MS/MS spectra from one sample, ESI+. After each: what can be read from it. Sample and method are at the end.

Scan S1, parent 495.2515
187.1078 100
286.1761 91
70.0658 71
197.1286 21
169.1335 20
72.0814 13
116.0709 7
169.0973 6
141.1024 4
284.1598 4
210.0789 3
Low-mass fragments fit 169.1335 C9H17N2O+, 169.0973 C8H13N2O2+, 116.0709 C5H10NO2+. No confident formula. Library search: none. Observed at 2.1 min.

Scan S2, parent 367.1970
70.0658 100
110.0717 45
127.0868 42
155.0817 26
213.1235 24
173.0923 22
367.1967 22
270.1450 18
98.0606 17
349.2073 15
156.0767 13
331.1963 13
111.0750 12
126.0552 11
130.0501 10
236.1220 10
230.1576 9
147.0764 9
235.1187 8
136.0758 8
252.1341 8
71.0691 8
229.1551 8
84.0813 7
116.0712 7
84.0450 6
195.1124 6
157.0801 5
Low-mass fragments fit 173.0923 C7H13N2O3+, 156.0767 C6H10N3O2+, 155.0817 C7H11N2O2+, 147.0764 C5H11N2O3+, 136.0758 C8H10NO+, 130.0501 C5H8NO3+, 127.0868 C6H11N2O+, 126.0552 C6H8NO2+, 116.0712 C5H10NO2+, 110.0717 C5H8N3+, 98.0606 C5H8NO+, 84.0813 C5H10N+, 84.0450 C4H6NO+. Possible markers: 110.0717 (histidine immonium). No confident formula. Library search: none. Observed at 2.5 min.

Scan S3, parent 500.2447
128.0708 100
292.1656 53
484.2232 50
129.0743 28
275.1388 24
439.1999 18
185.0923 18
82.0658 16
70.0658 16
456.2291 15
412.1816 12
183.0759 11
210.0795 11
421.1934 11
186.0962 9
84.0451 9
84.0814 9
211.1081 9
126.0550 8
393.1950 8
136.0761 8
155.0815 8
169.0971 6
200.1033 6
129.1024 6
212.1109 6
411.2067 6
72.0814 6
Low-mass fragments fit 169.0971 C8H13N2O2+, 155.0815 C7H11N2O2+, 136.0761 C8H10NO+, 129.1024 C6H13N2O+, 128.0708 C6H10NO2+, 126.0550 C6H8NO2+. No confident formula. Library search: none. Observed at 2.2 min.

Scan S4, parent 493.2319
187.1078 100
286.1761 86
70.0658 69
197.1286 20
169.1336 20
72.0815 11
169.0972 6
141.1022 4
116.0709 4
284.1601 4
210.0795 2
Low-mass fragments fit 169.1336 C9H17N2O+, 169.0972 C8H13N2O2+. No confident formula. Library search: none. Observed at 2.0 min.

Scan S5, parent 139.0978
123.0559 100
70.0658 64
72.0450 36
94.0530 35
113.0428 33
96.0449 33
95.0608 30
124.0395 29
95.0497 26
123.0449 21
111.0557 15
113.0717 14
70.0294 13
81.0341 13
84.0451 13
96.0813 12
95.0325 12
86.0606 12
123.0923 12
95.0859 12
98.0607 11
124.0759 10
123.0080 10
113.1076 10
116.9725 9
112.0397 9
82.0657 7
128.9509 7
Ion formula C6H11N4+; adduct and structure open. This scan alone may not settle the call. Some main peaks are unassigned, so the spectrum may be mixed. Observed at 2.2 min.

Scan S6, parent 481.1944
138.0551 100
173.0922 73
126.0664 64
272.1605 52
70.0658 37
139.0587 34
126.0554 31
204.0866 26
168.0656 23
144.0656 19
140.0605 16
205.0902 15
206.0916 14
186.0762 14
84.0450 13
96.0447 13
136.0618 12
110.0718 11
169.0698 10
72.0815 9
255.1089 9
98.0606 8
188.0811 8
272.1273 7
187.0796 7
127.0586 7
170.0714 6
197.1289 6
Low-mass fragments fit 173.0922 C7H13N2O3+, 170.0714 C10H8N3+, 168.0656 C8H10NO3+, 144.0656 C6H10NO3+, 138.0551 C7H8NO2+, 136.0618 C5H6N5+, 126.0664 C5H8N3O+, 126.0554 C6H8NO2+, 110.0718 C5H8N3+, 98.0606 C5H8NO+, 96.0447 C5H6NO+, 84.0450 C4H6NO+. No confident formula. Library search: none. Observed at 2.3 min.

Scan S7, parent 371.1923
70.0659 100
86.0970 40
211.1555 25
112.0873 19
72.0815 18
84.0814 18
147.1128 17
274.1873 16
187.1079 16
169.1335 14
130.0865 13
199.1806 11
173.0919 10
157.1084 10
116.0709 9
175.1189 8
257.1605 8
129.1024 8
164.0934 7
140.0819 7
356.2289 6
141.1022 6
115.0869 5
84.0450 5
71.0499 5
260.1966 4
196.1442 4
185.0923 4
Low-mass fragments fit 173.0919 C7H13N2O3+, 169.1335 C9H17N2O+, 164.0934 C7H10N5+, 157.1084 C6H13N4O+, 147.1128 C6H15N2O2+, 141.1022 C7H13N2O+, 140.0819 C6H10N3O+, 130.0865 C6H12NO2+, 129.1024 C6H13N2O+, 116.0709 C5H10NO2+, 115.0869 C5H11N2O+, 112.0873 C5H10N3+, 86.0970 C5H12N+. Possible markers: 86.0970 (leucine or isoleucine immonium). No confident formula. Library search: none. Observed at 2.3 min.

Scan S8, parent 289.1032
126.0552 100 C6H8NO2+
289.1048 31 precursor
128.0708 24 C6H10NO2+
82.0657 24 C5H8N+
271.1306 23
171.0767 21 C7H11N2O3+
80.0501 20 C5H6N+
108.0448 20 C6H6NO+
70.0658 20 C4H8N+
175.0867 16 C10H11N2O+
217.0974 13
189.0874 12 C7H13N2O4+
84.0814 11 C5H10N+
172.0602 10 C7H10NO4+
86.0970 10 C5H12N+
101.0237 10 C4H5O3+
181.0971 10 C9H13N2O2+
235.1075 10
163.0867 9 C9H11N2O+
253.0833 9
253.1195 9
74.0243 8 C2H4NO2+
142.1227 8 C8H16NO+
114.0553 8 C5H8NO2+
189.1029 7
133.0761 7 C8H9N2+
147.0917 7 C9H11N2+
100.0398 7 C4H6NO2+
C11H17N2O7+; most likely C11H16N2O7 as [M+H]+. No structure assigned. Class: Carboxylic acids and derivatives. (p = 0.90). Observed at 2.3 min.

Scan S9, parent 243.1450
70.0658 100 C4H8N+
113.0349 94 C4H5N2O2+
114.0552 68 C5H8NO2+
116.0709 41 C5H10NO2+
84.0814 31 C5H10N+
128.0709 22 C6H10NO2+
84.0450 19 C4H6NO+
71.0691 19
86.0606 17 C4H8NO+
72.0815 15 C4H10N+
124.0759 15 C7H10NO+
90.0555 13 C3H8NO2+
227.1020 13
136.0394 13 C7H6NO2+
86.0970 10 C5H12N+
228.0862 10
85.0846 10
185.0920 9 C8H13N2O3+
209.0559 9
110.0604 8 C6H8NO+
199.1077 8 C9H15N2O3+
74.0607 8 C3H8NO+
102.0554 8 C4H8NO2+
96.0448 7 C5H6NO+
130.0864 7 C6H12NO2+
129.0742 7
147.1129 7 C6H15N2O2+
129.1023 7 C6H13N2O+
Ion formula probably C10H19N4O3+. This scan alone may not settle the call. (p = 0.77). Observed at 2.2 min.

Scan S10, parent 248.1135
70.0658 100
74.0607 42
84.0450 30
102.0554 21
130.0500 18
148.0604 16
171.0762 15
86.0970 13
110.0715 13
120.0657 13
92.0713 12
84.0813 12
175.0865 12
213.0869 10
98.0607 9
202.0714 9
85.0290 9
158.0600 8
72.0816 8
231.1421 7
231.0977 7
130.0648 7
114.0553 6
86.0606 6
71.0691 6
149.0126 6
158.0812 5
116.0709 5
Neutral losses: C6H10O4 to 102.0554. Low-mass fragments fit 171.0762 C7H11N2O3+, 158.0812 C7H12NO3+, 148.0604 C5H10NO4+, 130.0500 C5H8NO3+, 120.0657 C4H10NO3+, 116.0709 C5H10NO2+, 114.0553 C5H8NO2+, 110.0715 C5H8N3+, 102.0554 C4H8NO2+, 86.0970 C5H12N+, 86.0606 C4H8NO+, 85.0290 C4H5O2+, 84.0813 C5H10N+, 84.0450 C4H6NO+. Possible markers: 84.0450 (glutamate or glutamine fragment). No confident formula. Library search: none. Observed at 2.3 min.

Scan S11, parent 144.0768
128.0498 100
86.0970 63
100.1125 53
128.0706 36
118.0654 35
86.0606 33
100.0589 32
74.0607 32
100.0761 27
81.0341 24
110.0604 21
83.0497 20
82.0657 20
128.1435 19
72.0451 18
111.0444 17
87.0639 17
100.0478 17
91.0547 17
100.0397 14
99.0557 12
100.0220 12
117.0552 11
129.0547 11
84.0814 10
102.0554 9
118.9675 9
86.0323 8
Ion formula probably C5H10N3O2+. Some main peaks are unassigned, so the spectrum may be mixed. Observed at 2.4 min.

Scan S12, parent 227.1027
211.1441 100
210.0885 38
127.0867 34 C6H11N2O+
72.0815 32 C4H10N+
99.0921 29 C5H11N2+
84.0813 29 C5H10N+
183.1493 24
70.0658 22 C4H8N+
164.0819 21
110.0716 21
168.0292 19 C7H6NO4+
122.0239 18 C6H4NO2+
112.0760 15 C6H10NO+
129.1024 13 C6H13N2O+
136.0394 13 C7H6NO2+
81.0341 13 C5H5O+
82.0657 11 C5H8N+
86.0970 10 C5H12N+
182.0449 10 C8H8NO4+
84.0450 9 C4H6NO+
182.0795 9
182.1158 9
138.1278 8
156.0770 7
114.0553 7 C5H8NO2+
211.1083 7
98.0605 6 C5H8NO+
85.0401 6 C3H5N2O+
Ion formula C10H15N2O4+; adduct and structure open. This scan alone may not settle the call. (p = 0.96). Observed at 2.2 min.

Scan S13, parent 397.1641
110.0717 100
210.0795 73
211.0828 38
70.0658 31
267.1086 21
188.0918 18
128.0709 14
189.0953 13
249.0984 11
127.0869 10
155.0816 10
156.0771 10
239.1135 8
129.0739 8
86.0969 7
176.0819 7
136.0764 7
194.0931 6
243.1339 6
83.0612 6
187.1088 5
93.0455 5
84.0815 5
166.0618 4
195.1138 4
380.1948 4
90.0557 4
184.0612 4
Low-mass fragments fit 156.0771 C6H10N3O2+, 155.0816 C7H11N2O2+, 128.0709 C6H10NO2+, 127.0869 C6H11N2O+, 110.0717 C5H8N3+, 86.0969 C5H12N+. Possible markers: 110.0717 (histidine immonium). No confident formula. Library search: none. Observed at 2.3 min.

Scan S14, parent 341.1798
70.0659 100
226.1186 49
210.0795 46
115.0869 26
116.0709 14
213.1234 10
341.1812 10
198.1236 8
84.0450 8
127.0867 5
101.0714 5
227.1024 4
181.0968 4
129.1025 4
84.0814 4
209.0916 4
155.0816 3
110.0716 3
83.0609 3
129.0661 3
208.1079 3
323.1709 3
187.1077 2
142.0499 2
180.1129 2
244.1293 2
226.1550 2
Low-mass fragments fit 127.0867 C6H11N2O+, 116.0709 C5H10NO2+, 115.0869 C5H11N2O+, 84.0450 C4H6NO+. No confident formula. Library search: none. Observed at 2.1 min.

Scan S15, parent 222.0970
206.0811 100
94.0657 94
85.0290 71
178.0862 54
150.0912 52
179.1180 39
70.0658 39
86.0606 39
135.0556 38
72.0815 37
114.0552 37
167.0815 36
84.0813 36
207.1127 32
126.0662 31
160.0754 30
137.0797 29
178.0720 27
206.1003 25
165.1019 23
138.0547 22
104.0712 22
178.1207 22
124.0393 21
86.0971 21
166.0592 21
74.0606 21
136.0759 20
Ion formula probably C8H16NO6+. This ion alone may not settle the call. Observed at 2.0 min.

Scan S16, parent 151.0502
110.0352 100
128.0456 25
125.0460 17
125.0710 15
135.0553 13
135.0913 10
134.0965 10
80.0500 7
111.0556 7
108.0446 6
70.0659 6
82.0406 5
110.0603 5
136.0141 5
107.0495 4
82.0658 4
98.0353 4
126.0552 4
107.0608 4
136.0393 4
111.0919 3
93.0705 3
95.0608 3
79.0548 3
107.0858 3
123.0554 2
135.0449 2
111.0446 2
Ion formula C7H7N2O2+; adduct and structure open. This scan alone may not settle the call. Observed at 2.1 min.

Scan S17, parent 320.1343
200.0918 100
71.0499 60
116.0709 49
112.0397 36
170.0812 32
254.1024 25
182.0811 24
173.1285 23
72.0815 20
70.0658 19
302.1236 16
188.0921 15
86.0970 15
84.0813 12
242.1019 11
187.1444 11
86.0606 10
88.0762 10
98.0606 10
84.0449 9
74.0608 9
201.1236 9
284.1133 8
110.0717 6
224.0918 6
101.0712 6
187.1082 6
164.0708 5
Neutral losses: H2O to 302.1236, C5H8O4 to 188.0921. Low-mass fragments fit 173.1285 C8H17N2O2+, 170.0812 C8H12NO3+, 116.0709 C5H10NO2+, 112.0397 C5H6NO2+, 110.0717 C5H8N3+, 101.0712 C4H9N2O+, 98.0606 C5H8NO+, 88.0762 C4H10NO+, 86.0970 C5H12N+, 86.0606 C4H8NO+, 84.0813 C5H10N+, 84.0449 C4H6NO+. No confident formula. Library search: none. Observed at 2.4 min.

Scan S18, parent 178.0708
70.0659 100 C4H8N+
86.0970 86
84.0814 44
133.0759 26
147.1128 21
130.0865 21
129.1024 16
162.0911 14
161.0706 13
137.0818 11
133.0680 10
151.0864 10
152.1073 9
84.0450 7 C4H6NO+
137.0708 6
134.0966 6
150.9508 6
123.0553 5
120.0443 5
162.0546 5
105.0700 5
161.1072 5
96.0446 4 C5H6NO+
71.0496 4 C4H7O+
71.0690 4
82.0655 4
135.0915 4
97.0286 4
Ion formula probably C6H12NO5+. (p = 0.63). Observed at 2.0 min.

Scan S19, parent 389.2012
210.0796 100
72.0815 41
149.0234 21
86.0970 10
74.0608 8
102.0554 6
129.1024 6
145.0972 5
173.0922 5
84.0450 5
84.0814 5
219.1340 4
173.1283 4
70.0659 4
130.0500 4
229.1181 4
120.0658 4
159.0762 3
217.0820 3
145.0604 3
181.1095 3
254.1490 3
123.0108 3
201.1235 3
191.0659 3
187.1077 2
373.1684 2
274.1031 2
Low-mass fragments fit 173.0922 C7H13N2O3+, 145.0972 C6H13N2O2+, 129.1024 C6H13N2O+, 102.0554 C4H8NO2+, 86.0970 C5H12N+. No confident formula. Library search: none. Observed at 2.3 min.

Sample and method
Organism or sample type: Streptomyces clavuligerus
Instrument: Q Exactive
Genotype: nocE overexpression
Extract: methanol
Study: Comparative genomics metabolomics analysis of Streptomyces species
